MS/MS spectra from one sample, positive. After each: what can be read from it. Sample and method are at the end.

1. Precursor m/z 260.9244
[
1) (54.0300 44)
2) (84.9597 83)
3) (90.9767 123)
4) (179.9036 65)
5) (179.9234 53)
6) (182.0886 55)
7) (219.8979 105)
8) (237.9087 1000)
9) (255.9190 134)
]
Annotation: Reads as inorganic or metal-containing ion. Confidence 0.80. Retention time: 340 s.

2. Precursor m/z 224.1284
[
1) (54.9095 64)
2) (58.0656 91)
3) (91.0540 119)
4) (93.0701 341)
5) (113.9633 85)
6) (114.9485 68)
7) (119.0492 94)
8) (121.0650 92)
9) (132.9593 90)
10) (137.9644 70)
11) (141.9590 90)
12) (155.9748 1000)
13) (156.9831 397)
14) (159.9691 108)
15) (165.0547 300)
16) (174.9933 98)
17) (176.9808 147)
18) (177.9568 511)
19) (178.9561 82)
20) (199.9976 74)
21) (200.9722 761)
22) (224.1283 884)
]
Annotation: Best ion formula, uncertain: C12H18NO3+. The call may need more than this one scan. Some main peaks are unassigned, so the spectrum may be mixed. Retention time: 418 s.

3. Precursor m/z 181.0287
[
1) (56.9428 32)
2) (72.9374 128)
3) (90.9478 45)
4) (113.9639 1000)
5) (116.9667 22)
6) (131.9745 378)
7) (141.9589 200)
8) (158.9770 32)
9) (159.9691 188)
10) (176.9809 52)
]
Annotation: Reads as inorganic or metal-containing ion. Confidence 0.80. Retention time: 103 s.

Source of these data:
Instrument: Q-Exactive plus
Study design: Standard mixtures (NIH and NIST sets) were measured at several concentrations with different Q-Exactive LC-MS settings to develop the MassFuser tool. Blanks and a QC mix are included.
Run type: blank
Study: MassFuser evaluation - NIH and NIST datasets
